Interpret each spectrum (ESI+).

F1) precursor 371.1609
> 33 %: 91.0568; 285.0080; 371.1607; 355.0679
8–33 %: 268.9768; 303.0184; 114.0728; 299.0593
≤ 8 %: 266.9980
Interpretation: Likely siloxane background ion. (p = 0.95). Elutes at 6.1 min.

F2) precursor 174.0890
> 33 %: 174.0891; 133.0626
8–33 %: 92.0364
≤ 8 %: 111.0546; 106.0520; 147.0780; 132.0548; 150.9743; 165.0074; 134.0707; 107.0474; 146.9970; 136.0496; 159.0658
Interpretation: Losses from the precursor: HCN to 147.0780. Elutes at 6.2 min.

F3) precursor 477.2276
> 33 %: 477.2273 [precursor]
8–33 %: 447.2171 [C19H36NaO10+ (loss of CH2O)]; 327.1757 [C15H28NaO6+]; 417.2055 [C18H34NaO9+ (loss of C2H4O2)]; 387.1965 [C17H32NaO8+ (loss of C3H6O3)]; 245.0620 [C8H14NaO7+]
≤ 8 %: 185.1522 [C11H21O2+]; 275.0722 [C9H16NaO8+]; 357.1842 [C16H30NaO7+]; 123.0409 [C5H8NaO2+]; 215.0509 [C7H12NaO6+]; 297.1672; 103.0384 [C4H7O3+]; 427.4274
Interpretation: Tentative composition C20H38NaO11+. (p = 0.66). Elutes at 6.2 min.

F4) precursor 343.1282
> 33 %: 343.1295 [precursor]; 163.0745 [C10H11O2+]; 105.0330 [C7H5O+]
8–33 %: 81.0697 [C6H9+]; 95.0852 [C7H11+]; 95.0156 [C2H7O2S+]; 109.1006 [C8H13+]
≤ 8 %: 91.8662; 307.2436; 97.1006 [C7H13+]; 146.8090; 336.3405; 93.8999
Interpretation: Tentative composition C13H24N2NaO5S+. The call may need more than this one scan. (p = 0.64). Elutes at 5.9 min.

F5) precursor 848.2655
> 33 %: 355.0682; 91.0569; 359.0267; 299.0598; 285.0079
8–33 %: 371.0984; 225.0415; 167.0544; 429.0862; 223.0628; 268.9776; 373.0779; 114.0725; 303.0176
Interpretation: Likely siloxane background ion. (p = 0.95). Elutes at 6.0 min.

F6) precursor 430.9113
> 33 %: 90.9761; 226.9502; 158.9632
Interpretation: Reads as salt cluster ion (C6H6O12Na7+). (p = 0.84). Elutes at 6.2 min.

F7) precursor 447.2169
> 33 %: 447.2177 [precursor]
8–33 %: 327.1766; 417.2087 [C18H34NaO9+ (loss of CH2O)]; 387.1959 [C17H32NaO8+ (loss of C2H4O2)]
≤ 8 %: 185.1537; 245.0614 [C8H14NaO7+]; 357.1863 [C16H30NaO7+ (loss of C3H6O3)]; 215.0523 [C7H12NaO6+]; 225.0417; 149.0232 [C8H5O3+]
Interpretation: Tentative composition C19H36NaO10+. Another ion of the same compound would help confirm this. (p = 0.78). Elutes at 5.9 min.

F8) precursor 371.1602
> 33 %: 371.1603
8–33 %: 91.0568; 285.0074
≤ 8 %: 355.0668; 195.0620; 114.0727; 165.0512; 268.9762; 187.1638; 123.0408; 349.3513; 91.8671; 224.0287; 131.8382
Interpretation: Likely siloxane background ion. A better scan would help confirm this. (p = 0.92). Elutes at 6.2 min.

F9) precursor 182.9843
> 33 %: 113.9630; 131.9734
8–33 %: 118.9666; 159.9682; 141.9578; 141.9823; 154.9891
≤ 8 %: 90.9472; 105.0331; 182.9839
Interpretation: Likely inorganic or metal-containing ion. A better scan would help confirm this. (p = 0.78). Elutes at 5.7 min.

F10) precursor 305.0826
> 33 %: 305.0824 [precursor]; 245.0620 [C8H14NaO7+ (loss of C2H4O2)]
8–33 %: 275.0724 [C9H16NaO8+ (loss of CH2O)]; 215.0515 [C7H12NaO6+ (loss of C3H6O3)]; 103.0385 [C4H7O3+]; 129.9868
≤ 8 %: 90.9760; 185.0399 [C6H10NaO5+]; 107.0672
Interpretation: Tentative composition C10H18NaO9+. (p = 0.62). Elutes at 6.3 min.

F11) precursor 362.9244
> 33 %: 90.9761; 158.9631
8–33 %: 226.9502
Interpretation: Likely inorganic or metal-containing ion. (p = 0.80). Elutes at 6.2 min.

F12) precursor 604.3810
> 33 %: 177.1264 [C12H17O+ from *Cc1cc(C)c(O)c(C(C)(C)C)c1]; 263.1627 [C16H23O3+ from *CCOC(=O)CCc1cc(C)c(O)c(C(C)(C)C)c1]; 207.1004 [C12H15O3+]
8–33 %: 87.0436 [C4H7O2+]; 121.0640 [C8H9O+]; 163.0744 [C10H11O2+]
≤ 8 %: 219.1369 [C14H19O2+ from *C(=O)CCc1cc(C)c(O)c(C(C)(C)C)c1]
Interpretation: [M+NH4]+ of C34H50O8, probably Cc1cc(CCC(=O)OCCOCCOCCOC(=O)CCc2cc(C)c(O)c(C(C)(C)C)c2)cc(C(C)(C)C)c1O. Class: Benzene and substituted derivatives. (p = 0.85). Elutes at 6.0 min.
Possible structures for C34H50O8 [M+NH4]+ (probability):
Cc1cc(CCC(=O)OCCOCCOCCOC(=O)CCc2cc(C)c(O)c(C(C)(C)C)c2)cc(C(C)(C)C)c1O: 0.85
something else: 0.15

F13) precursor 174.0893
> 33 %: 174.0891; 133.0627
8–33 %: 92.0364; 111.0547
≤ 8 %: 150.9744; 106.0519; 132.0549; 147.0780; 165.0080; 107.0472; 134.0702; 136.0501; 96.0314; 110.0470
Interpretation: Losses from the precursor: HCN to 147.0780. Elutes at 6.0 min.

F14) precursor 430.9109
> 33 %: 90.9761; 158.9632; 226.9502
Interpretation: Reads as salt cluster ion (C6H6O12Na7+). (p = 0.84). Elutes at 6.3 min.

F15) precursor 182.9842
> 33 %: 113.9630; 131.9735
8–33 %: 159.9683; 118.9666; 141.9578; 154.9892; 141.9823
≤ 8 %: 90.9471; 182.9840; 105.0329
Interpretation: Likely inorganic or metal-containing ion. (p = 0.80). Elutes at 5.9 min.

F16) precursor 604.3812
> 33 %: 177.1263 [C12H17O+ from *Cc1cc(C)c(O)c(C(C)(C)C)c1]; 263.1626 [C16H23O3+ from *CCOC(=O)CCc1cc(C)c(O)c(C(C)(C)C)c1]; 207.1003 [C12H15O3+]; 87.0436 [C4H7O2+]
8–33 %: 121.0640 [C8H9O+]; 163.0744 [C10H11O2+]
≤ 8 %: 219.1368 [C14H19O2+ from *C(=O)CCc1cc(C)c(O)c(C(C)(C)C)c1]; 475.2303
Interpretation: [M+NH4]+ of C34H50O8, probably Cc1cc(CCC(=O)OCCOCCOCCOC(=O)CCc2cc(C)c(O)c(C(C)(C)C)c2)cc(C(C)(C)C)c1O. Class: Benzene and substituted derivatives. (p = 0.85). Elutes at 6.2 min.
Possible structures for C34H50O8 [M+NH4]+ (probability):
Cc1cc(CCC(=O)OCCOCCOCCOC(=O)CCc2cc(C)c(O)c(C(C)(C)C)c2)cc(C(C)(C)C)c1O: 0.85
something else: 0.15

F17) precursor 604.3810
> 33 %: 177.1263 [C12H17O+ from *Cc1cc(C)c(O)c(C(C)(C)C)c1]; 263.1626 [C16H23O3+ from *CCOC(=O)CCc1cc(C)c(O)c(C(C)(C)C)c1]; 207.1004 [C12H15O3+]; 87.0436 [C4H7O2+]
8–33 %: 121.0640 [C8H9O+]; 163.0744 [C10H11O2+]; 219.1367 [C14H19O2+ from *C(=O)CCc1cc(C)c(O)c(C(C)(C)C)c1]
Interpretation: [M+NH4]+ of C34H50O8, probably Cc1cc(CCC(=O)OCCOCCOCCOC(=O)CCc2cc(C)c(O)c(C(C)(C)C)c2)cc(C(C)(C)C)c1O. Class: Benzene and substituted derivatives. (p = 0.85). Elutes at 6.1 min.
Possible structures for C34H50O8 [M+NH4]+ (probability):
Cc1cc(CCC(=O)OCCOCCOCCOC(=O)CCc2cc(C)c(O)c(C(C)(C)C)c2)cc(C(C)(C)C)c1O: 0.85
something else: 0.15

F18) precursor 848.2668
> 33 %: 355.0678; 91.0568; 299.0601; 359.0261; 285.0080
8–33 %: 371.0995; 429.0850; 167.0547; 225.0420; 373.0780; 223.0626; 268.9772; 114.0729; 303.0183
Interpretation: Likely siloxane background ion. (p = 0.95). Elutes at 6.2 min.

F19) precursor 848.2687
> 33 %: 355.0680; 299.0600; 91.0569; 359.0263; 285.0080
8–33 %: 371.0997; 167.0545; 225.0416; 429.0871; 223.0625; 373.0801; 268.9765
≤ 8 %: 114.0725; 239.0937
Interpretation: Likely siloxane background ion. (p = 0.95). Elutes at 6.0 min.

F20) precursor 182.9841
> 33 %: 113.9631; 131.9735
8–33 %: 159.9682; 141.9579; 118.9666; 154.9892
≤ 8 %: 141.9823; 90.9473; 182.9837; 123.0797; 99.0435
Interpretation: Likely inorganic or metal-containing ion. A better scan would help confirm this. (p = 0.78). Elutes at 6.0 min.

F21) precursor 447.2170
> 33 %: 447.2168 [precursor]
8–33 %: 327.1758 [C15H28NaO6+]; 417.2057 [C18H34NaO9+ (loss of CH2O)]; 387.1968 [C17H32NaO8+ (loss of C2H4O2)]
≤ 8 %: 245.0608 [C8H14NaO7+]; 185.1524 [C11H21O2+]; 215.0507 [C7H12NaO6+]; 357.1865 [C16H30NaO7+ (loss of C3H6O3)]; 361.0222; 83.0853 [C6H11+]; 275.0710 [C9H16NaO8+]; 334.3112; 91.0571; 411.2773
Interpretation: Likely formula C19H36O10 ([M+Na]+, ion C19H36NaO10+). Another ion of the same compound would help confirm this. (p = 0.74). Elutes at 6.2 min.

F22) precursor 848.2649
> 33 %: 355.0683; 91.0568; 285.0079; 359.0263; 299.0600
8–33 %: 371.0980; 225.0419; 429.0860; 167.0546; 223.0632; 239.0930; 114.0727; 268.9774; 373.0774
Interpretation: Likely siloxane background ion. (p = 0.95). Elutes at 6.0 min.

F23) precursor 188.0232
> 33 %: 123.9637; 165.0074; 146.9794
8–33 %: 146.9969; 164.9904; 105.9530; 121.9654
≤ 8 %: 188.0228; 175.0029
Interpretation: Reads as iron adduct ion (FeC5H12N2O2+). (p = 0.81). Elutes at 6.0 min.

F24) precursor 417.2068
> 33 %: 417.2072 [precursor]; 327.1758 [C15H28NaO6+ (loss of C3H6O3)]
8–33 %: 387.1967 [C17H32NaO8+ (loss of CH2O)]; 357.1866 [C16H30NaO7+ (loss of C2H4O2)]
≤ 8 %: 185.1524 [C11H21O2+]; 83.0852 [C6H11+]; 245.0616 [C8H14NaO7+]; 215.0517 [C7H12NaO6+]; 213.0093; 123.1161 [C9H15+]; 230.2009
Interpretation: Likely formula C18H34O9 ([M+Na]+, ion C18H34NaO9+). Another ion of the same compound would help confirm this. (p = 0.71). Elutes at 6.3 min.

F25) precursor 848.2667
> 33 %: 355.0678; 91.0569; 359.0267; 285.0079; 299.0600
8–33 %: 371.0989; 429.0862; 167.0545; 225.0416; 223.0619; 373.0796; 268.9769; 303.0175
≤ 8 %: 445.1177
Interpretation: Likely siloxane background ion. (p = 0.95). Elutes at 6.1 min.

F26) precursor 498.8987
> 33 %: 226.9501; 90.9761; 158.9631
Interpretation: Reads as salt cluster ion (C7H3O10F6Na6+). (p = 0.96). Elutes at 6.2 min.

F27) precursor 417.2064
> 33 %: 417.2070 [precursor]; 327.1756 [C15H28NaO6+ (loss of C3H6O3)]
8–33 %: 387.1976 [C17H32NaO8+ (loss of CH2O)]; 357.1880
≤ 8 %: 185.1520 [C11H21O2+]; 83.0851 [C6H11+]; 297.1645 [C14H26NaO5+]; 103.0382 [C4H7O3+]; 232.2574; 85.9887
Interpretation: Likely formula C18H34O9 ([M+Na]+, ion C18H34NaO9+). Another ion of the same compound would help confirm this. (p = 0.77). Elutes at 6.2 min.

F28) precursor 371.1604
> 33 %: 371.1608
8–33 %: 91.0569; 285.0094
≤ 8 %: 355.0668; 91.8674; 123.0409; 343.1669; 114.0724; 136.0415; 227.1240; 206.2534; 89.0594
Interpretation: Likely siloxane background ion. (p = 0.95). Elutes at 6.0 min.

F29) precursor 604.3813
> 33 %: 177.1263 [C12H17O+ from *Cc1cc(C)c(O)c(C(C)(C)C)c1]; 263.1626 [C16H23O3+ from *CCOC(=O)CCc1cc(C)c(O)c(C(C)(C)C)c1]; 207.1005 [C12H15O3+]; 87.0437 [C4H7O2+]
8–33 %: 121.0642 [C8H9O+]; 163.0743 [C10H11O2+]; 219.1366 [C14H19O2+ from *C(=O)CCc1cc(C)c(O)c(C(C)(C)C)c1]
≤ 8 %: 475.2298 [C26H35O8+]
Interpretation: [M+NH4]+ of C34H50O8, probably Cc1cc(CCC(=O)OCCOCCOCCOC(=O)CCc2cc(C)c(O)c(C(C)(C)C)c2)cc(C(C)(C)C)c1O. Class: Benzene and substituted derivatives. (p = 0.85). Elutes at 5.9 min.
Possible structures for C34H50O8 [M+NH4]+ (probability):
Cc1cc(CCC(=O)OCCOCCOCCOC(=O)CCc2cc(C)c(O)c(C(C)(C)C)c2)cc(C(C)(C)C)c1O: 0.85
something else: 0.15

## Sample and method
Acquired on: Q Exactive
Study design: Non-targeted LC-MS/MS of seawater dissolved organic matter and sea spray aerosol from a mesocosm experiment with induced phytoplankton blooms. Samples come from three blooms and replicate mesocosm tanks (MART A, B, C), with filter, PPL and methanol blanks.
Sample: run type: blank
Project: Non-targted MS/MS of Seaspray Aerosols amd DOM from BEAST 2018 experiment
